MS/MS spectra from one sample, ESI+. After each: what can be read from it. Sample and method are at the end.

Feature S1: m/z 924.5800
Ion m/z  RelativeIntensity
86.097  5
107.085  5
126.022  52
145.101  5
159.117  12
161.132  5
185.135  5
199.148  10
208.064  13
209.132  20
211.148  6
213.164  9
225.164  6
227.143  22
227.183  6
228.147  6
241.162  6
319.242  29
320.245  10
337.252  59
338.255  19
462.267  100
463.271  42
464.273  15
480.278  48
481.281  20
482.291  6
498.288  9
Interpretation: Fragments with one fitting formula: 159.117 C12H15+, 107.085 C8H11+. Retention time: 217 s.

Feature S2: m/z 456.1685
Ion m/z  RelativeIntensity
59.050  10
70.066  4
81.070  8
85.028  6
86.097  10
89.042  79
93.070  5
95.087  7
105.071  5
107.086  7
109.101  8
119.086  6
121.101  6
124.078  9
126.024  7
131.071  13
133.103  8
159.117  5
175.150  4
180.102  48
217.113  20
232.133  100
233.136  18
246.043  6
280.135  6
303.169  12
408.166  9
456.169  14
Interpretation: Formula candidates: C21H30NO8S+ (89% of fragment height). Fragments with one fitting formula: 159.117 C12H15+, 121.101 C9H13+, 119.086 C9H11+, 109.101 C8H13+, 107.086 C8H11+, 95.087 C7H11+, 93.070 C7H9+, 86.097 C5H12N+, 85.028 C4H5O2+, 81.070 C6H9+, 59.050 C3H7O+. Retention time: 225 s.

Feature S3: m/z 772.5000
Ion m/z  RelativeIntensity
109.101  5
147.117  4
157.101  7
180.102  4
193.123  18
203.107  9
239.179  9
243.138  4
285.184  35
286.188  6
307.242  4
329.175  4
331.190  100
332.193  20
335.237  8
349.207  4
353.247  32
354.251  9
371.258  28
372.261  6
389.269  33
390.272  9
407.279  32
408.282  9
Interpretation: Fragments with one fitting formula: 157.101 C12H13+, 109.101 C8H13+. Retention time: 246 s.

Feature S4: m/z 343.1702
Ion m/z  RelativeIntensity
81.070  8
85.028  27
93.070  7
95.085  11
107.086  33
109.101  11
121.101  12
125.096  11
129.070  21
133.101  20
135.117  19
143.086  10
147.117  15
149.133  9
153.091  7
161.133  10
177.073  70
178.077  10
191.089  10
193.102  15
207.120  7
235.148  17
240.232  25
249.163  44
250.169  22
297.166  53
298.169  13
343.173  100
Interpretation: Ion formula probably C21H27O2S+. Retention time: 260 s.
Peak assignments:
- 81.070 = C6H9+
- 85.028 = C4H5O2+
- 93.070 = C7H9+
- 95.085 = C7H11+
- 107.086 = C8H11+
- 109.101 = C8H13+
- 121.101 = C9H13+
- 125.096 = C8H13O+
- 129.070 = C10H9+
- 133.101 = C10H13+
- 135.117 = C10H15+
- 143.086 = C11H11+
- 147.117 = C11H15+
- 149.133 = C11H17+
- 153.091 = C9H13O2+
- 161.133 = C12H17+
- 177.073 = C11H13S+
- 191.089 = C12H15S+
- 193.102 = C15H13+
- 207.120 = C13H19S+
- 235.148 = C18H19+
- 249.163 = C19H21+ loss of C2H6O2S
- 297.166 = C20H25S+ loss of CH2O2
- 343.173 = C21H27O2S+ precursor

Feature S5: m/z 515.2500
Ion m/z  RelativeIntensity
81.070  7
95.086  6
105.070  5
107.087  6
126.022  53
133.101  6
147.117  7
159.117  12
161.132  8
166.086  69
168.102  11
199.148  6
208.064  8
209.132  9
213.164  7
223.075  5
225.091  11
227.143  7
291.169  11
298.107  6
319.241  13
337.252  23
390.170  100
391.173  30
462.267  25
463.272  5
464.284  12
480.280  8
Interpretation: Fragments with one fitting formula: 161.132 C12H17+, 159.117 C12H15+, 147.117 C11H15+, 133.101 C10H13+, 107.087 C8H11+, 105.070 C8H9+, 95.086 C7H11+, 81.070 C6H9+. Retention time: 269 s.

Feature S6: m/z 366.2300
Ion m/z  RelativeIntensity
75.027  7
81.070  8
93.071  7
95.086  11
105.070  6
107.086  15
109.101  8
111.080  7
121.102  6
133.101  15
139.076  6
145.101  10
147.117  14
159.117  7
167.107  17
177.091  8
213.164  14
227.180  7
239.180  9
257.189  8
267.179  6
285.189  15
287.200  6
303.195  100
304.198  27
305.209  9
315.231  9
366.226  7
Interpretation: Ion formula probably C20H32NO5+. Retention time: 270 s.
Peak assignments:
- 81.070 = C6H9+
- 93.071 = C7H9+
- 95.086 = C7H11+
- 105.070 = C8H9+
- 107.086 = C8H11+
- 109.101 = C8H13+
- 111.080 = C7H11O+
- 121.102 = C9H13+
- 133.101 = C10H13+
- 139.076 = C8H11O2+
- 145.101 = C11H13+
- 147.117 = C11H15+
- 159.117 = C12H15+
- 167.107 = C10H15O2+
- 177.091 = C11H13O2+
- 213.164 = C16H21+
- 227.180 = C17H23+
- 239.180 = C18H23+
- 257.189 = C18H25O+
- 287.200 = C19H27O2+ loss of CH5NO3
- 303.195 = C19H27O3+ loss of CH5NO2
- 305.209 = C19H29O3+ loss of CH3NO2
- 366.226 = C20H32NO5+ precursor
Ranked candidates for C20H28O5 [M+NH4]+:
- 0.11 Gibberellin A53, C=C1CC23CC1(O)CCC2C1(C)CCCC(C)(C(=O)O)C1C3C(=O)O
- 0.05 Gibberellin A14, C=C1CC23CC1CCC2C1(C)CCC(O)C(C)(C(=O)O)C1C3C(=O)O
- 0.84 not listed

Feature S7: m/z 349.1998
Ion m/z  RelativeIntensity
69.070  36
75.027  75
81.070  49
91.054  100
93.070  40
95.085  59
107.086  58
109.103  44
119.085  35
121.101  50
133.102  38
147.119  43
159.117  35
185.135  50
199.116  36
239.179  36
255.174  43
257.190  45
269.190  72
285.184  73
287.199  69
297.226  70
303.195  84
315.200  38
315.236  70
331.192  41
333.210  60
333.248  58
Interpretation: Ion C20H29O5+, likely [M+H]+ of C20H28O5; structure open. Retention time: 272 s.
Peak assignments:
- 69.070 = C5H9+
- 81.070 = C6H9+
- 91.054 = C7H7+
- 93.070 = C7H9+
- 95.085 = C7H11+
- 107.086 = C8H11+
- 119.085 = C9H11+
- 121.101 = C9H13+
- 133.102 = C10H13+
- 159.117 = C12H15+
- 239.179 = C18H23+
- 255.174 = C18H23O+ loss of C2H6O4
- 257.190 = C18H25O+ loss of C2H4O4
- 269.190 = C19H25O+ loss of CH4O4
- 285.184 = C19H25O2+ loss of CH2O2 + H2O
- 287.199 = C19H27O2+ loss of CH2O3
- 303.195 = C19H27O3+ loss of CH2O2
- 331.192 = C20H27O4+ loss of H2O

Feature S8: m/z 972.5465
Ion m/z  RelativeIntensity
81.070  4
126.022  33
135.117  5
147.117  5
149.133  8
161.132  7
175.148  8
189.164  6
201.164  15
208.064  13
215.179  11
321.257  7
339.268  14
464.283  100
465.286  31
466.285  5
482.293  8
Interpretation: Ion formula probably C52H82N3O10S2+. Another ion of the same compound would help confirm this. Retention time: 273 s.
Peak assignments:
- 81.070 = C6H9+
- 126.022 = C2H8NO3S+
- 135.117 = C10H15+
- 147.117 = C11H15+
- 149.133 = C11H17+
- 161.132 = C12H17+
- 175.148 = C13H19+
- 189.164 = C14H21+
- 201.164 = C15H21+
- 208.064 = C7H14NO4S+
- 215.179 = C16H23+
- 339.268 = C24H35O+

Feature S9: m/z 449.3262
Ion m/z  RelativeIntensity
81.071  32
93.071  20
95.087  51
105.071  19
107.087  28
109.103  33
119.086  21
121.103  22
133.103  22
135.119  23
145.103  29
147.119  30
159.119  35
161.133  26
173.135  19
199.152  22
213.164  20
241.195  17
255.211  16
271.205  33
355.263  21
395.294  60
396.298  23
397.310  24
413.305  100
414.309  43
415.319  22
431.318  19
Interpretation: Composition C27H45O5+; not identified further. This scan alone may not settle the call. Retention time: 285 s.
Peak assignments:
- 81.071 = C6H9+
- 93.071 = C7H9+
- 95.087 = C7H11+
- 105.071 = C8H9+
- 119.086 = C9H11+
- 161.133 = C12H17+
- 213.164 = C16H21+
- 241.195 = C18H25+
- 255.211 = C19H27+
- 271.205 = C19H27O+
- 355.263 = C24H35O2+ loss of C3H10O3
- 395.294 = C27H39O2+ loss of 3 H2O
- 413.305 = C27H41O3+ loss of 2 H2O
- 431.318 = C27H43O4+ loss of H2O

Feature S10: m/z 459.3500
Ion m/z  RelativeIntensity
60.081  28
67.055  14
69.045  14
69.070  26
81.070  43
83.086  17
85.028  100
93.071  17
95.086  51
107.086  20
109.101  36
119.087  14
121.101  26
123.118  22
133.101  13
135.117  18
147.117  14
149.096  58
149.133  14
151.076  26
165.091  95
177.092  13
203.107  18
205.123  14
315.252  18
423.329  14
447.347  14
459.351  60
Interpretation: Ion formula probably C29H47O4+. Retention time: 287 s.
Peak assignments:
- 67.055 = C5H7+
- 69.070 = C5H9+
- 81.070 = C6H9+
- 83.086 = C6H11+
- 85.028 = C4H5O2+
- 93.071 = C7H9+
- 95.086 = C7H11+
- 107.086 = C8H11+
- 109.101 = C8H13+
- 121.101 = C9H13+
- 133.101 = C10H13+
- 135.117 = C10H15+
- 147.117 = C11H15+
- 149.096 = C10H13O+
- 149.133 = C11H17+
- 151.076 = C9H11O2+
- 165.091 = C10H13O2+
- 177.092 = C11H13O2+
- 203.107 = C13H15O2+
- 205.123 = C13H17O2+
- 315.252 = C18H35O4+
- 423.329 = C29H43O2+ loss of 2 H2O
- 459.351 = C29H47O4+ precursor

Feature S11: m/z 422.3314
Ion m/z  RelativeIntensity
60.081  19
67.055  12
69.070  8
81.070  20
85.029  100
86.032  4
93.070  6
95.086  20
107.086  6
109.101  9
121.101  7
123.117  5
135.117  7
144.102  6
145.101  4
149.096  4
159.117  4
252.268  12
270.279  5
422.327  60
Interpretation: Fragments with one fitting formula: 135.117 C10H15+, 121.101 C9H13+, 109.101 C8H13+, 107.086 C8H11+, 95.086 C7H11+, 93.070 C7H9+, 85.029 C4H5O2+, 81.070 C6H9+, 69.070 C5H9+, 67.055 C5H7+, 60.081 C3H10N+. Commonly read as 85.029 (the acylcarnitine marker), though other structures fit. Retention time: 305 s.

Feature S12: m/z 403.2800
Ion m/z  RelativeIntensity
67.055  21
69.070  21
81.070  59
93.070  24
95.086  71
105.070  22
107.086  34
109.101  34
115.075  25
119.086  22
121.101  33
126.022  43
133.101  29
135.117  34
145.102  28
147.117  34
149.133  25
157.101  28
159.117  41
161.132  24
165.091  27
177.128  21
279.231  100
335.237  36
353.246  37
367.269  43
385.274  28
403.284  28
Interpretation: Tentatively Methyl 3,6-dioxo-5beta-cholan-24-oate, COC(=O)CCC(C)C1CCC2C3CC(=O)C4CC(=O)CCC4(C)C3CCC12C or a related isomer (C25H38O4, [M+H]+). Retention time: 306 s.
Peak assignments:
- 67.055 = C5H7+
- 69.070 = C5H9+
- 81.070 = C6H9+
- 93.070 = C7H9+
- 95.086 = C7H11+
- 105.070 = C8H9+
- 107.086 = C8H11+
- 109.101 = C8H13+
- 115.075 = C6H11O2+
- 119.086 = C9H11+
- 121.101 = C9H13+
- 133.101 = C10H13+
- 135.117 = C10H15+
- 145.102 = C11H13+
- 147.117 = C11H15+
- 149.133 = C11H17+
- 157.101 = C12H13+
- 159.117 = C12H15+
- 161.132 = C12H17+
- 165.091 = C10H13O2+
- 177.128 = C12H17O+
- 279.231 = C18H31O2+
- 335.237 = C24H31O+ loss of CH8O3
- 353.246 = C24H33O2+ loss of CH6O2
- 385.274 = C25H37O3+ loss of H2O
- 403.284 = C25H39O4+ precursor
Ranked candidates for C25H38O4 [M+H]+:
- 0.14 Methyl 3,6-dioxo-5beta-cholan-24-oate, COC(=O)CCC(C)C1CCC2C3CC(=O)C4CC(=O)CCC4(C)C3CCC12C
- 0.09 5beta-Cholanic acid 3,7-dione methyl ester, COC(=O)CCC(C)C1CCC2C3C(=O)CC4CC(=O)CCC4(C)C3CCC12C
- 0.06 COC(=O)CCC(C)C1CCC2C3CCC4CC(=O)C5OC5C4(C)C3CCC12C
- 0.04 COC(=O)CCC(C)C1CCC2C3C(=O)CC4C5OC5CCC4(C)C3CCC12C
- 0.67 not listed

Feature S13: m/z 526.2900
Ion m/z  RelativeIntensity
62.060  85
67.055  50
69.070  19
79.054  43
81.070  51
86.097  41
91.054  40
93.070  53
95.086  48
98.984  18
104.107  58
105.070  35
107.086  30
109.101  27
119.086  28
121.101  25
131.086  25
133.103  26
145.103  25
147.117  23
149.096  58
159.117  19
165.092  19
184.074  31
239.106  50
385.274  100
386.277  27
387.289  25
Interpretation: Ion formula probably C27H45NO7P+. Retention time: 307 s.
Peak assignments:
- 62.060 = C2H8NO+
- 67.055 = C5H7+
- 69.070 = C5H9+
- 79.054 = C6H7+
- 81.070 = C6H9+
- 86.097 = C5H12N+
- 91.054 = C7H7+
- 93.070 = C7H9+
- 95.086 = C7H11+
- 98.984 = H4O4P+
- 104.107 = C5H14NO+
- 105.070 = C8H9+
- 107.086 = C8H11+
- 109.101 = C8H13+
- 119.086 = C9H11+
- 121.101 = C9H13+
- 131.086 = C10H11+
- 147.117 = C11H15+
- 149.096 = C10H13O+
- 159.117 = C12H15+
- 165.092 = C10H13O2+
- 184.074 = C5H15NO4P+
- 239.106 = C16H15O2+
- 385.274 = C25H37O3+
- 387.289 = C25H39O3+

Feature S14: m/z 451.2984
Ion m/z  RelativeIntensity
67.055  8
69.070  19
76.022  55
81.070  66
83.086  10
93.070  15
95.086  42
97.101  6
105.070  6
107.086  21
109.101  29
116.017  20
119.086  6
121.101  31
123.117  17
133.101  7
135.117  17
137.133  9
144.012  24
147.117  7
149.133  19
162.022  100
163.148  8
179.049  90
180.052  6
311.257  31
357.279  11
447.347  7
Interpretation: Ion C25H43N2O3S+, likely [M+H]+ of C25H42N2O3S; structure open. Retention time: 307 s.
Peak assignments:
- 67.055 = C5H7+
- 69.070 = C5H9+
- 76.022 = C2H6NS+
- 81.070 = C6H9+
- 83.086 = C6H11+
- 93.070 = C7H9+
- 95.086 = C7H11+
- 97.101 = C7H13+
- 105.070 = C8H9+
- 107.086 = C8H11+
- 109.101 = C8H13+
- 116.017 = C4H6NOS+
- 119.086 = C9H11+
- 121.101 = C9H13+
- 123.117 = C9H15+
- 133.101 = C10H13+
- 135.117 = C10H15+
- 137.133 = C10H17+
- 144.012 = C5H6NO2S+
- 147.117 = C11H15+
- 149.133 = C11H17+
- 162.022 = C5H8NO3S+
- 163.148 = C12H19+
- 311.257 = C19H35O3+
- 357.279 = C24H37O2+ loss of CH6N2OS
Ranked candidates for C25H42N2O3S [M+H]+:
- 0.47 S-[(2E,6E,10E)-geranylgeranyl]-cysteinylglycine, CC(C)=CCCC(C)=CCCC(C)=CCCC(C)=CCSCC(N)C(=O)NCC(=O)O
- 0.53 not listed

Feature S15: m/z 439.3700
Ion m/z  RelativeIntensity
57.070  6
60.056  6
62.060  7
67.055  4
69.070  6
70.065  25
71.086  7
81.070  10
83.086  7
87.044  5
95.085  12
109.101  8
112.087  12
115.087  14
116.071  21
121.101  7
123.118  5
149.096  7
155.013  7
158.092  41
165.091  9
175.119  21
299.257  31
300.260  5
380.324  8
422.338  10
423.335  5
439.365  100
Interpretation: Fragments with one fitting formula: 121.101 C9H13+, 116.071 C5H10NO2+, 115.087 C5H11N2O+, 109.101 C8H13+, 95.085 C7H11+, 87.044 C4H7O2+, 83.086 C6H11+, 81.070 C6H9+, 71.086 C5H11+, 70.065 C4H8N+, 69.070 C5H9+, 67.055 C5H7+, 62.060 C2H8NO+, 57.070 C4H9+. Commonly read as 70.065 (proline immonium), though other structures fit. Retention time: 307 s.

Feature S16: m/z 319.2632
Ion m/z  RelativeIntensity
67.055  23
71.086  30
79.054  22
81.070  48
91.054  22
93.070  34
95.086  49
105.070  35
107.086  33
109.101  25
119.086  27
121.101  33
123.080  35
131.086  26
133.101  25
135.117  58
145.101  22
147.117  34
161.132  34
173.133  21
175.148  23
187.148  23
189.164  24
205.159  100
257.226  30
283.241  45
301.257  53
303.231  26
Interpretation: Ion C21H35O2+, likely [M+H]+ of C21H34O2; structure open. Retention time: 325 s.
Peak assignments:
- 67.055 = C5H7+
- 71.086 = C5H11+
- 79.054 = C6H7+
- 81.070 = C6H9+
- 91.054 = C7H7+
- 93.070 = C7H9+
- 95.086 = C7H11+
- 105.070 = C8H9+
- 107.086 = C8H11+
- 109.101 = C8H13+
- 119.086 = C9H11+
- 121.101 = C9H13+
- 123.080 = C8H11O+
- 131.086 = C10H11+
- 133.101 = C10H13+
- 135.117 = C10H15+
- 145.101 = C11H13+
- 147.117 = C11H15+
- 161.132 = C12H17+
- 173.133 = C13H17+
- 175.148 = C13H19+
- 187.148 = C14H19+
- 189.164 = C14H21+
- 205.159 = C14H21O+
- 257.226 = C19H29+ loss of C2H6O2
- 283.241 = C21H31+ loss of 2 H2O
- 303.231 = C20H31O2+ loss of CH4
Ranked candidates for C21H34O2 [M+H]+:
- 0.23 3alpha-hydroxy-5alpha-pregnan-20-one, CC(=O)C1CCC2C3CCC4CC(O)CCC4(C)C3CCC12C
- 0.05 CC12CCC3C(CCC4CC(O)CCC43C)C1CCC2C=CO (in silico)
- 0.72 not listed

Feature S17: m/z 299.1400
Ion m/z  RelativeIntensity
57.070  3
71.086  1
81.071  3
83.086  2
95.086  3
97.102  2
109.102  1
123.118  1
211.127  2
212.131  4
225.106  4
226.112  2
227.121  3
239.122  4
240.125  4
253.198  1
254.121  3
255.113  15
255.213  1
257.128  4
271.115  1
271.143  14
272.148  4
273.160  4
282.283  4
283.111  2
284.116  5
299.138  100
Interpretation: Ion formula probably C17H19N2O3+. Retention time: 363 s.
Peak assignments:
- 57.070 = C4H9+
- 71.086 = C5H11+
- 81.071 = C6H9+
- 83.086 = C6H11+
- 95.086 = C7H11+
- 97.102 = C7H13+
- 109.102 = C8H13+
- 123.118 = C9H15+
- 212.131 = C14H16N2+•
- 240.125 = C15H16N2O+•
- 255.113 = C15H15N2O2+ loss of C2H4O
- 257.128 = C15H17N2O2+ loss of C2H2O
- 271.143 = C16H19N2O2+ loss of CO
- 284.116 = C16H16N2O3+•
- 299.138 = C17H19N2O3+ precursor

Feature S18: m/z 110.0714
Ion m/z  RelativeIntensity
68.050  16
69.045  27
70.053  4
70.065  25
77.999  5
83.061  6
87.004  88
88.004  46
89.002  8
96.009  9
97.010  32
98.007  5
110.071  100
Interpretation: Composition C5H8N3+; not identified further. This scan alone may not settle the call. Retention time: 372 s.

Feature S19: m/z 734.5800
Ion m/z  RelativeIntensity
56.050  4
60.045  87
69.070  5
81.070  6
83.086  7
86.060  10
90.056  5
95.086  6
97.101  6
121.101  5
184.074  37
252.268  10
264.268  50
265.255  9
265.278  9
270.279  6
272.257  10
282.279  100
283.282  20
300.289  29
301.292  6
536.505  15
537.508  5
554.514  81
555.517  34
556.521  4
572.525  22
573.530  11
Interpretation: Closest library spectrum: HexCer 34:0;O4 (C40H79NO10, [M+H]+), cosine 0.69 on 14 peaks; too weak to name it. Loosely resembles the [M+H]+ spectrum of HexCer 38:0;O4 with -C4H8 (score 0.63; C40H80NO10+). Formula candidates: C40H80NO10+ (92% of fragment height). Losses from the precursor: C6H10O5 to 572.525, C6H12O6 to 554.514. Fragments with one fitting formula: 97.101 C7H13+, 95.086 C7H11+, 90.056 C3H8NO2+, 86.060 C4H8NO+, 83.086 C6H11+, 81.070 C6H9+, 69.070 C5H9+, 60.045 C2H6NO+. Retention time: 379 s.

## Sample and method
Sample origin: Mus musculus
MS platform: Q Exactive
Method: RPLC positive mode Q Exactive
Health: healthy
Genotype: Ldlr knockout
Material: feces
Time: age 11 weeks
Treatment: air (control)
Medium: high-fat diet
Title: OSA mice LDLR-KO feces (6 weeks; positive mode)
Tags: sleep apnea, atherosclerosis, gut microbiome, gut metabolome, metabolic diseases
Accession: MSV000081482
